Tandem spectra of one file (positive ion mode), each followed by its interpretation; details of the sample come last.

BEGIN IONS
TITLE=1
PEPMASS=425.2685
55.055 450 C4H7+
67.055 814 C5H7+
69.071 827 C5H9+
79.055 394 C6H7+
81.071 887 C6H9+
82.066 356
91.055 470 C7H7+
93.071 608 C7H9+
94.066 296
95.086 541 C7H11+
105.070 999 C8H9+
107.086 451 C8H11+
109.102 486 C8H13+
119.086 778 C9H11+
121.101 373 C9H13+
131.086 379 C10H11+
133.101 323 C10H13+
142.086 309
143.085 383 C11H11+
145.101 431 C11H13+
154.087 665
155.085 386 C12H11+
157.101 496 C12H13+
159.116 716 C12H15+
161.133 305 C12H17+
169.101 440 C13H13+
181.101 342 C14H13+
183.117 420 C14H15+
195.116 400 C15H15+
197.133 420 C15H17+
209.133 491 C16H17+
251.179 350 C19H23+
253.195 364 C19H25+
319.243 405 C24H31+
321.257 553 C24H33+
365.248 792 C25H33O2+ loss of C2H4O2
END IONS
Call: Ion formula probably C27H37O4+. Confidence 0.83. Energy setting: 27.5.

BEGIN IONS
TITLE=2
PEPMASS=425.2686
55.055 313 C4H7+
67.055 350 C5H7+
69.071 418 C5H9+
69.893 254
79.055 333 C6H7+
81.071 859 C6H9+
83.050 640 C5H7O+
91.055 414 C7H7+
93.071 546 C7H9+
95.086 503 C7H11+
105.070 999 C8H9+
107.086 547 C8H11+
109.102 338 C8H13+
117.070 235 C9H9+
119.086 667 C9H11+
121.101 383 C9H13+
131.086 424 C10H11+
133.101 369 C10H13+
143.086 311 C11H11+
145.102 282 C11H13+
155.086 308 C12H11+
157.101 471 C12H13+
159.117 665 C12H15+
161.132 787 C12H17+
169.101 499 C13H13+
171.117 280 C13H15+
181.101 255 C14H13+
183.117 283 C14H15+
195.118 298 C15H15+
197.132 278 C15H17+
209.133 340 C16H17+
221.133 243 C17H17+
223.148 259 C17H19+
253.158 232 C18H21O+
319.242 231 C24H31+
365.247 370 C25H33O2+ loss of C2H4O2
END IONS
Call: Ion formula probably C27H37O4+. Confidence 0.63. Energy setting: 27.5.

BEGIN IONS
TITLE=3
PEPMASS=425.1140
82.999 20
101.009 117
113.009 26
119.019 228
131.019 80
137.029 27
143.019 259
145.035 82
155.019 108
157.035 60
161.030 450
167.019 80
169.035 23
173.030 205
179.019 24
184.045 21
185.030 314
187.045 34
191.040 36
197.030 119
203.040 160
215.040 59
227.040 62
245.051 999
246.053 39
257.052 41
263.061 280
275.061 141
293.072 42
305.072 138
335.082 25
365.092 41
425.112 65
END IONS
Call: Tentative formulas, best first: C20H22N2NaO5S+ (94% of fragment height). Neutral losses: C6H10O5 to 263.061, C6H12O6 to 245.051, C12H20O10 to 101.009. Energy setting: 27.5.

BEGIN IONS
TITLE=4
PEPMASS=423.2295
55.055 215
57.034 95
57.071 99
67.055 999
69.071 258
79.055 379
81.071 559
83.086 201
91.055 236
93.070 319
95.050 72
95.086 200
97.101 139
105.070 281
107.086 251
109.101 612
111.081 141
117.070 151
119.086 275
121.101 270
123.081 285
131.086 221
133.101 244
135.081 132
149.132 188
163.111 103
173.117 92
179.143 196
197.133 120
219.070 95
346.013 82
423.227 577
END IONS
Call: Low-mass fragments fit 173.117 C9H17O3+, 149.132 C11H17+, 135.081 C9H11O+, 133.101 C10H13+, 131.086 C10H11+, 123.081 C8H11O+, 121.101 C9H13+, 119.086 C9H11+, 117.070 C9H9+, 111.081 C7H11O+, 109.101 C8H13+, 107.086 C8H11+, 105.070 C8H9+, 97.101 C7H13+, 93.070 C7H9+. Energy setting: 27.5.

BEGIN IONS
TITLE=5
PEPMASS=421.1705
53.039 33
55.019 67 C3H3O+
55.055 358 C4H7+
67.055 80 C5H7+
69.071 217 C5H9+
71.050 31
79.055 45 C6H7+
83.086 999 C6H11+
84.045 36
91.055 50 C7H7+
93.070 125 C7H9+
95.050 30
95.086 68 C7H11+
97.029 44 C5H5O2+
111.081 348 C7H11O+
115.039 47 C5H7O3+
121.065 81 C8H9O+
129.091 66 C7H13O2+
137.060 78 C8H9O2+
139.075 100 C8H11O2+
147.044 30
157.086 179 C8H13O3+
169.050 30
175.096 715 C8H15O4+
187.074 36
225.112 94 C12H17O4+
243.088 156
243.123 83 C12H19O5+
244.095 300
253.107 113 C13H17O5+
271.118 751 C13H19O6+
272.121 28
378.153 144 C16H26O10+•
379.161 125 C16H27O10+ loss of C2H2O
403.160 50 C18H27O10+ loss of H2O
421.172 32 C18H29O11+ precursor
END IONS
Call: Ion formula probably C18H29O11+. Confidence 0.63. Energy setting: 27.5.

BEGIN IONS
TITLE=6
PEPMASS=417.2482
65.039 41 C5H5+
67.055 43 C5H7+
79.055 50 C6H7+
81.071 35
85.029 37
91.055 34
93.070 27
95.049 58 C6H7O+
95.086 30
97.065 31
103.055 41 C8H7+
105.070 45 C8H9+
107.049 64 C7H7O+
107.086 35
109.102 30
115.054 31
117.070 65 C9H9+
119.085 22
123.044 60 C7H7O2+
124.052 39
145.065 95 C10H9O+
145.101 39
147.117 22
159.117 23
161.132 76 C12H17+
167.070 999 C9H11O3+
168.074 55
173.060 137 C11H9O2+
181.050 359 C9H9O4+
191.070 55 C11H11O3+
201.164 50 C15H21+
205.086 33
219.175 47 C15H23O+
233.080 82
237.185 109 C15H25O2+
387.144 99
END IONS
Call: Ion formula probably C21H37O8+. Confidence 0.56. Energy setting: 27.5.

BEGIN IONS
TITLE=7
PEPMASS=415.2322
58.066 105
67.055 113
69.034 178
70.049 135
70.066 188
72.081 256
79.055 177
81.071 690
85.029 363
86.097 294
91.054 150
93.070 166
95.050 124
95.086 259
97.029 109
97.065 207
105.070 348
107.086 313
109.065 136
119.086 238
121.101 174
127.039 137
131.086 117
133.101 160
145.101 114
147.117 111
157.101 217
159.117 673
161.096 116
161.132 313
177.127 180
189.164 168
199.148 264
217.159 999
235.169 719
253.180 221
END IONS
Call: Neutral losses: C6H10O5 to 253.180, C6H12O6 to 235.169. Low-mass fragments fit 161.132 C12H17+, 159.117 C12H15+, 157.101 C12H13+, 147.117 C11H15+, 145.101 C11H13+, 133.101 C10H13+, 131.086 C10H11+, 127.039 C6H7O3+, 121.101 C9H13+, 119.086 C9H11+, 109.065 C7H9O+, 107.086 C8H11+, 105.070 C8H9+, 97.065 C6H9O+, 97.029 C5H5O2+, 95.086 C7H11+, 95.050 C6H7O+, 93.070 C7H9+, 91.054 C7H7+, 86.097 C5H12N+, 85.029 C4H5O2+. Energy setting: 27.5.

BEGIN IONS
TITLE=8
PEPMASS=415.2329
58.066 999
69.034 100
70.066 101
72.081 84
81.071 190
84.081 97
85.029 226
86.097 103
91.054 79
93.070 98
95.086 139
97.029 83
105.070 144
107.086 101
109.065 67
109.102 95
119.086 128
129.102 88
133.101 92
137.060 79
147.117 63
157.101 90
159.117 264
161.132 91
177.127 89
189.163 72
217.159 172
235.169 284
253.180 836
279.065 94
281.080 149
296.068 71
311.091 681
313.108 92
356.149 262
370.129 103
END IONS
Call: Neutral losses: C6H10O5 to 253.180, C6H12O6 to 235.169. Low-mass fragments fit 161.132 C12H17+, 159.117 C12H15+, 157.101 C12H13+, 147.117 C11H15+, 137.060 C8H9O2+, 133.101 C10H13+, 129.102 C6H13N2O+, 119.086 C9H11+, 109.102 C8H13+, 109.065 C7H9O+, 107.086 C8H11+, 105.070 C8H9+, 97.029 C5H5O2+, 95.086 C7H11+, 93.070 C7H9+, 91.054 C7H7+, 84.081 C5H10N+. Energy setting: 27.5.

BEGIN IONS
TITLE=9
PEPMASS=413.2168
57.034 21
67.055 20
69.034 35
70.066 30
79.055 27
81.070 44 C6H9+
85.029 58 C4H5O2+
91.055 37
93.070 30
95.050 26
95.086 21
105.070 73 C8H9+
107.086 43 C8H11+
117.070 55 C9H9+
119.086 52 C9H11+
129.070 24
131.086 99 C10H11+
133.102 27
144.093 44
145.101 48 C11H13+
157.101 52 C12H13+
159.117 256 C12H15+
175.111 24
187.148 26
215.143 67 C15H19O+
233.154 999 C15H21O2+
234.156 27
235.169 28
251.164 73 C15H23O3+
339.112 22
354.134 43
413.218 21 C21H33O8+ precursor
END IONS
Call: Ion C21H33O8+, likely [M+H]+ of C21H32O8; structure open. Confidence 0.90. Energy setting: 27.5.

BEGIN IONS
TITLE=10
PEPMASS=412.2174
55.019 36
55.055 51 C4H7+
57.034 258 C3H5O+
58.066 52
59.050 71 C3H7O+
69.034 817 C4H5O+
70.066 82
71.050 87 C4H7O+
73.029 56 C3H5O2+
79.055 55 C6H7+
81.034 87 C5H5O+
81.071 58 C6H9+
83.086 43 C6H11+
85.029 890 C4H5O2+
86.097 97
87.045 469 C4H7O2+
91.055 62 C7H7+
97.029 736 C5H5O2+
97.065 72 C6H9O+
99.045 39
109.029 92 C6H5O2+
115.039 926 C5H7O3+
125.143 35
127.039 195 C6H7O3+
133.050 999 C5H9O4+
145.050 287 C6H9O4+
149.059 45 C9H9O2+
149.096 58 C10H13O+
150.076 94 C5H12NO4+
152.057 95
163.060 120 C6H11O5+
167.108 44 C10H15O2+
177.054 50 C10H9O3+
188.083 80
288.073 48
317.859 49
END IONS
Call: [M+NH4]+ of C17H30O10; a weak lead is CC(C)=CCCOC1OC(COC2OCC(O)(CO)C2O)C(O)C(O)C1O or something close to it. Class: Fatty Acyls. Confidence 0.52. Energy setting: 27.5.

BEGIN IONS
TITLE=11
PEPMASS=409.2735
55.055 206 C4H7+
67.055 284 C5H7+
79.055 263 C6H7+
81.071 404 C6H9+
91.055 488 C7H7+
93.070 599 C7H9+
95.050 491 C6H7O+
95.086 462 C7H11+
105.070 999 C8H9+
107.086 348 C8H11+
109.065 125 C7H9O+
109.102 181 C8H13+
117.070 133 C9H9+
119.086 721 C9H11+
121.065 181 C8H9O+
121.101 208 C9H13+
123.081 198 C8H11O+
131.086 262 C10H11+
133.101 236 C10H13+
135.081 158 C9H11O+
137.096 124 C9H13O+
143.085 151 C11H11+
145.101 419 C11H13+
147.080 165 C10H11O+
147.117 376 C11H15+
151.076 244 C9H11O2+
157.101 227 C12H13+
159.117 173 C12H15+
165.091 293 C10H13O2+
169.101 152 C13H13+
175.112 251 C12H15O+
183.117 141 C14H15+
203.143 180 C14H19O+
221.153 751 C14H21O2+
234.162 145 C15H22O2+•
409.273 526 C27H37O3+ precursor
END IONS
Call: Ion C27H37O3+, likely [M+H]+ of C27H36O3; structure open. Class: Prenol lipids. Confidence 0.81. Energy setting: 27.5.
Candidates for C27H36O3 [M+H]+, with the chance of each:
0.23 Apo-10'-violaxanthal, CC(C=CC=O)=CC=CC=C(C)C=CC=C(C)C=CC12OC1(C)CC(O)CC2(C)C
0.05 CC(C=CC=O)=CC=CC=C(C)C=CC=C(C)C1C=C2C(C)(C)CC(O)CC2(C)O1 (in silico)
0.03 CC(=O)CCCC(C)(C)C(=O)C=CC(C)=CC=CC(C)=CC=CC=C(C)C=CC=O
0.69 something else

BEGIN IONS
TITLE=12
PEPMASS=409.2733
55.055 167 C4H7+
67.055 171 C5H7+
79.055 200 C6H7+
81.071 296 C6H9+
91.055 402 C7H7+
93.070 466 C7H9+
95.050 539 C6H7O+
95.086 264 C7H11+
105.070 999 C8H9+
107.086 224 C8H11+
109.065 123 C7H9O+
117.070 132 C9H9+
119.086 640 C9H11+
121.065 157 C8H9O+
121.101 135 C9H13+
123.081 186 C8H11O+
131.086 202 C10H11+
133.101 203 C10H13+
135.081 169 C9H11O+
137.096 104 C9H13O+
142.078 117 C11H10+•
143.086 143 C11H11+
145.101 367 C11H13+
147.080 176 C10H11O+
147.117 399 C11H15+
149.096 123 C10H13O+
151.075 182 C9H11O2+
157.101 221 C12H13+
159.117 135 C12H15+
165.091 374 C10H13O2+
169.101 101 C13H13+
175.112 290 C12H15O+
203.143 165 C14H19O+
221.153 652 C14H21O2+
234.161 168 C15H22O2+•
409.273 321 C27H37O3+ precursor
END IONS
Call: Ion C27H37O3+, likely [M+H]+ of C27H36O3; structure open. Confidence 0.81. Energy setting: 27.5.
Candidates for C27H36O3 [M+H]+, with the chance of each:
0.23 Apo-10'-violaxanthal, CC(C=CC=O)=CC=CC=C(C)C=CC=C(C)C=CC12OC1(C)CC(O)CC2(C)C
0.05 CC(C=CC=O)=CC=CC=C(C)C=CC=C(C)C1C=C2C(C)(C)CC(O)CC2(C)O1 (in silico)
0.03 CC(=O)CCCC(C)(C)C(=O)C=CC(C)=CC=CC(C)=CC=CC=C(C)C=CC=O
0.69 something else

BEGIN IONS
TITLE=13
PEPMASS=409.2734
55.055 192 C4H7+
67.055 240 C5H7+
79.055 240 C6H7+
81.071 365 C6H9+
91.055 426 C7H7+
93.070 505 C7H9+
95.050 505 C6H7O+
95.086 303 C7H11+
105.070 999 C8H9+
107.086 286 C8H11+
109.065 149 C7H9O+
117.070 162 C9H9+
119.086 688 C9H11+
121.065 179 C8H9O+
121.101 171 C9H13+
123.081 188 C8H11O+
129.070 127 C10H9+
131.086 224 C10H11+
133.101 233 C10H13+
135.081 142 C9H11O+
142.077 164 C11H10+•
143.085 188 C11H11+
145.101 392 C11H13+
147.080 183 C10H11O+
147.117 371 C11H15+
149.096 133 C10H13O+
151.075 186 C9H11O2+
157.101 237 C12H13+
159.117 150 C12H15+
165.091 290 C10H13O2+
171.117 138 C13H15+
175.112 247 C12H15O+
203.143 146 C14H19O+
221.153 613 C14H21O2+
234.162 139 C15H22O2+•
409.274 415 C27H37O3+ precursor
END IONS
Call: Ion C27H37O3+, likely [M+H]+ of C27H36O3; structure open. Confidence 0.81. Energy setting: 27.5.
Candidates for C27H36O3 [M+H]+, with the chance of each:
0.23 Apo-10'-violaxanthal, CC(C=CC=O)=CC=CC=C(C)C=CC=C(C)C=CC12OC1(C)CC(O)CC2(C)C
0.05 CC(C=CC=O)=CC=CC=C(C)C=CC=C(C)C1C=C2C(C)(C)CC(O)CC2(C)O1 (in silico)
0.03 CC(=O)CCCC(C)(C)C(=O)C=CC(C)=CC=CC(C)=CC=CC=C(C)C=CC=O
0.69 something else

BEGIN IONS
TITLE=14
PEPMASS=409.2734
55.055 182 C4H7+
67.055 270 C5H7+
79.055 191 C6H7+
81.071 344 C6H9+
91.055 399 C7H7+
93.070 458 C7H9+
95.050 511 C6H7O+
95.086 282 C7H11+
97.065 85 C6H9O+
105.070 999 C8H9+
107.086 259 C8H11+
109.065 98 C7H9O+
109.102 110 C8H13+
117.070 114 C9H9+
119.086 616 C9H11+
121.065 136 C8H9O+
121.101 105 C9H13+
123.081 150 C8H11O+
131.086 228 C10H11+
133.101 128 C10H13+
135.081 146 C9H11O+
142.078 124 C11H10+•
143.086 144 C11H11+
145.101 368 C11H13+
147.081 165 C10H11O+
147.117 414 C11H15+
149.096 112 C10H13O+
151.076 214 C9H11O2+
157.101 204 C12H13+
159.117 157 C12H15+
165.091 292 C10H13O2+
175.112 301 C12H15O+
203.144 100 C14H19O+
221.154 721 C14H21O2+
234.162 162 C15H22O2+•
409.273 346 C27H37O3+ precursor
END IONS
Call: Ion C27H37O3+, likely [M+H]+ of C27H36O3; structure open. Confidence 0.81. Energy setting: 27.5.
Candidates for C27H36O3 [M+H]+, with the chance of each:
0.23 Apo-10'-violaxanthal, CC(C=CC=O)=CC=CC=C(C)C=CC=C(C)C=CC12OC1(C)CC(O)CC2(C)C
0.05 CC(C=CC=O)=CC=CC=C(C)C=CC=C(C)C1C=C2C(C)(C)CC(O)CC2(C)O1 (in silico)
0.03 CC(=O)CCCC(C)(C)C(=O)C=CC(C)=CC=CC(C)=CC=CC=C(C)C=CC=O
0.69 something else

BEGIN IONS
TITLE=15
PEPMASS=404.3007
55.055 331 C4H7+
56.966 404
57.034 234 C3H5O+
67.055 683 C5H7+
69.034 325 C4H5O+
69.071 474 C5H9+
71.086 292 C5H11+
79.055 566 C6H7+
81.034 264 C5H5O+
81.071 999 C6H9+
83.050 206 C5H7O+
83.086 368 C6H11+
91.055 339 C7H7+
93.070 390 C7H9+
95.050 214 C6H7O+
95.086 377 C7H11+
97.065 478 C6H9O+
99.081 330 C6H11O+
105.070 472 C8H9+
107.050 263 C7H7O+
107.086 268 C8H11+
109.065 216 C7H9O+
109.102 325 C8H13+
117.070 273 C9H9+
119.086 190 C9H11+
121.101 208 C9H13+
125.096 312 C8H13O+
140.143 196
147.116 202 C11H15+
157.101 190 C12H13+
159.118 195 C12H15+
167.070 224 C9H11O3+
173.118 244 C9H17O3+
189.112 198 C9H17O4+
259.097 344
269.174 323
END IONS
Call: Ion C21H42NO6+, likely [M+NH4]+ of C21H38O6; structure open. Confidence 0.77. Energy setting: 27.5.

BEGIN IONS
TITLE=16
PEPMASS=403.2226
55.055 51 C4H7+
67.030 24
67.055 28
70.066 106 C4H8N+
79.055 30
81.071 29
82.066 341 C5H8N+
84.081 222 C5H10N+
91.055 49 C7H7+
93.071 30
95.050 35
105.070 106 C8H9+
107.049 29
107.086 33
109.076 999 C6H9N2+
117.070 36
119.086 32
123.044 25
129.070 26
131.086 53 C10H11+
133.101 26
143.086 23
145.101 39
157.101 40 C12H13+
159.117 25
161.060 22
167.070 77 C9H11O3+
183.117 28
187.076 25
201.128 23
316.190 103 C19H26NO3+ loss of C3H5NO2
343.202 26
376.212 714 C21H30NO5+ loss of HCN
377.215 21
403.223 39 C22H31N2O5+ precursor
END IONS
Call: Ion formula probably C22H31N2O5+. Confidence 0.76. Energy setting: 27.5.

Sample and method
Species named by the depositors: Liriodendron chinense
Acquired on: Q Exactive
Dataset: Reference metabolome of Liriodendron chinense, several tissues, redundant spectra removed
